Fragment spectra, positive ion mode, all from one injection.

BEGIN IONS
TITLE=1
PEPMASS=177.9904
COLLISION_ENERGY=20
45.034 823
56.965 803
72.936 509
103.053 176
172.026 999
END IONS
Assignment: Likely inorganic or metal-containing ion. A better scan would help confirm this. RT 1350 s.

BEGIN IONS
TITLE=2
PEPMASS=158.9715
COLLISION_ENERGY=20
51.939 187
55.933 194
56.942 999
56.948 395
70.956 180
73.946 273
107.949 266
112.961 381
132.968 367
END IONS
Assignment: Likely inorganic or metal-containing ion. RT 1350 s.

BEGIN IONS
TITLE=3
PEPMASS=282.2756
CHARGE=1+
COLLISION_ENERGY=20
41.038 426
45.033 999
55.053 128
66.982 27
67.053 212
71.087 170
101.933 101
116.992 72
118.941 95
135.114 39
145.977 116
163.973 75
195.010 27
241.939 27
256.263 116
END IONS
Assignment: Ion formula probably C18H36NO+. A better scan would help confirm this. RT 1350 s.
Peak formulas, by exact mass: 41.038 = C3H5+; 45.033 = C2H5O+; 55.053 = C4H7+; 67.053 = C5H7+

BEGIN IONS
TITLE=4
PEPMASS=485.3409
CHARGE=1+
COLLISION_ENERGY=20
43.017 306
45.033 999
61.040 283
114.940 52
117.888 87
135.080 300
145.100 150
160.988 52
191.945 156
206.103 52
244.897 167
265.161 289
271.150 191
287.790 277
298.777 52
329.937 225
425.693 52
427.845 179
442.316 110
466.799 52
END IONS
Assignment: Low-mass fragments fit 145.100 C11H13+, 45.033 C2H5O+. Formula: undetermined. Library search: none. RT 1351 s.

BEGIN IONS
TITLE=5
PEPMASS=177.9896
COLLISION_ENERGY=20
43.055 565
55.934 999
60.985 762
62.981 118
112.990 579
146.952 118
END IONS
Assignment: Likely inorganic or metal-containing ion. RT 1351 s.

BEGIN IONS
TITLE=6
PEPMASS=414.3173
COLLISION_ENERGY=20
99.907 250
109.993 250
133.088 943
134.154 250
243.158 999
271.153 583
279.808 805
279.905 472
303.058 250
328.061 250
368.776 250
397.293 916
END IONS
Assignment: Ion formula probably C23H44NO5+. RT 1351 s.
Peak formulas, by exact mass: 243.158 = C13H23O4+; 271.153 = C14H23O5+; 397.293 = C23H41O5+ loss of NH3
Chance of each structure for C23H40O5 [M+NH4]+: nonoxynol 4, CCCCCCCCCc1ccc(OCCOCCOCCOCCO)cc1 0.17; CC(C)CCCCCCc1ccc(OCCOCCOCCOCCO)cc1 0.03; something else 0.80

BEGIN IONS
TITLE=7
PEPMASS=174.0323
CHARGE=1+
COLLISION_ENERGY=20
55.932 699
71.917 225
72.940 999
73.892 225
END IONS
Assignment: Likely inorganic or metal-containing ion. RT 1351 s.

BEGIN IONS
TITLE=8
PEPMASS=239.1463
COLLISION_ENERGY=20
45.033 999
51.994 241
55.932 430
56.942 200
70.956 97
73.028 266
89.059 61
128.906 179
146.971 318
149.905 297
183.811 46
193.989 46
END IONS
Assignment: Ion C10H23O6+, likely [M+H]+ of C10H22O6; structure open. A better scan would help confirm this. RT 1351 s.
Peak formulas, by exact mass: 45.033 = C2H5O+; 51.994 = C3O+•; 73.028 = C3H5O2+; 89.059 = C4H9O2+
Chance of each structure for C10H22O6 [M+H]+: pentaethylene glycol, OCCOCCOCCOCCOCCO 0.46; something else 0.54

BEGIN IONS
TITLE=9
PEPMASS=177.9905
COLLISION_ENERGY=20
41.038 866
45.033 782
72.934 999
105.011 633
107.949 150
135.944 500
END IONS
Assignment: Likely inorganic or metal-containing ion. A better scan would help confirm this. RT 1351 s.

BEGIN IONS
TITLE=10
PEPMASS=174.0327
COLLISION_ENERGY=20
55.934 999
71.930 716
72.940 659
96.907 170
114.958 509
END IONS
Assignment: Likely inorganic or metal-containing ion. RT 1352 s.

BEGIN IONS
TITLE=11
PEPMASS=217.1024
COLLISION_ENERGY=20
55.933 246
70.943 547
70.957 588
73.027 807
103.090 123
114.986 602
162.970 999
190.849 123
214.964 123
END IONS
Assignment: Likely inorganic or metal-containing ion. A better scan would help confirm this. RT 1352 s.

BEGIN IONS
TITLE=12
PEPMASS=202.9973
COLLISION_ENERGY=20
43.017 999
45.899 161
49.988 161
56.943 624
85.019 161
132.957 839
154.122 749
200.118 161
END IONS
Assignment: Likely inorganic or metal-containing ion. A better scan would help confirm this. RT 1352 s.

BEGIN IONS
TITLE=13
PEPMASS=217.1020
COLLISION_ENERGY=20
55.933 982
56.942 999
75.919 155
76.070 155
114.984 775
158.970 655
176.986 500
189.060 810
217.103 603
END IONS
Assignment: Likely inorganic or metal-containing ion. RT 1352 s.

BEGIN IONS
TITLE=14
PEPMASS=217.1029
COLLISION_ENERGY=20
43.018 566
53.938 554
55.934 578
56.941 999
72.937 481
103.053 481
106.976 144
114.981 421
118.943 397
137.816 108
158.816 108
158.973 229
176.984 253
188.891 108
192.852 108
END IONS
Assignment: Likely inorganic or metal-containing ion. A better scan would help confirm this. RT 1353 s.

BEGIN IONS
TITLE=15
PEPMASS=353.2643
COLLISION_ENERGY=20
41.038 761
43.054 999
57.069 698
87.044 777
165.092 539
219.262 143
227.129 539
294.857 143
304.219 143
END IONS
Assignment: Ion formula probably C21H37O4+. Another ion of the same compound would help confirm this. RT 1353 s.
Peak formulas, by exact mass: 41.038 = C3H5+; 43.054 = C3H7+; 57.069 = C4H9+; 87.044 = C4H7O2+

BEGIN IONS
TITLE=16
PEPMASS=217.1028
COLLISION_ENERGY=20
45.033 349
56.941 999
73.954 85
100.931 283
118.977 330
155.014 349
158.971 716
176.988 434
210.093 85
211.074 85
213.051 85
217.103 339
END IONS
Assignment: Likely inorganic or metal-containing ion. A better scan would help confirm this. RT 1353 s.

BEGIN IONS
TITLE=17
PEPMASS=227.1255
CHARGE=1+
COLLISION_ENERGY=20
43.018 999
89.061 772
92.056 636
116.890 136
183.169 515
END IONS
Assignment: Ion formula probably C12H19O4+. RT 1353 s.

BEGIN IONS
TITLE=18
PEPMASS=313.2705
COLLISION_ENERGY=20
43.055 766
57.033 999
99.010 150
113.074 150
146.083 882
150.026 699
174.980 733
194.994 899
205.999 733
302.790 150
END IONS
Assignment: Ion formula probably C19H37O3+. Much of the strong signal is not assigned to this ion. RT 1354 s.

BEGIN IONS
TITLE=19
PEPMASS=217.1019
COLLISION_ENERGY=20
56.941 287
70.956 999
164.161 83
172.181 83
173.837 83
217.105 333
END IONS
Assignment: Likely inorganic or metal-containing ion. A better scan would help confirm this. RT 1354 s.

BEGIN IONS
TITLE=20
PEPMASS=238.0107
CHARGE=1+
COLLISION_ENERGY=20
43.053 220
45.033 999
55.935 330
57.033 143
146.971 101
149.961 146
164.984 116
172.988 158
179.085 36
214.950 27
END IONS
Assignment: Low-mass fragments fit 57.033 C3H5O+, 45.033 C2H5O+. Formula: undetermined. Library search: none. RT 1354 s.

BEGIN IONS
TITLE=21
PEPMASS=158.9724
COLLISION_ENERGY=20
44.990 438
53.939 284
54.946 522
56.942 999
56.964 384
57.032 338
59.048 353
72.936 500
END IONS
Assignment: Likely inorganic or metal-containing ion. RT 1354 s.

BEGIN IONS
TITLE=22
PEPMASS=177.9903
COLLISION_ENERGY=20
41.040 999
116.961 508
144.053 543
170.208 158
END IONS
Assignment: Likely inorganic or metal-containing ion. A better scan would help confirm this. RT 1354 s.

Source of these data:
Sample origin: Homo sapiens
Instrument: Bruker TIMS tof MS
Sample metadata: extract: FASP residue (concentrate); material: urine; chromatography: Reversed phase; Bruker Intensity Solo 1.8 C18-2 (2.1 × 100 mm 1.8 μm 90 Å)
Title: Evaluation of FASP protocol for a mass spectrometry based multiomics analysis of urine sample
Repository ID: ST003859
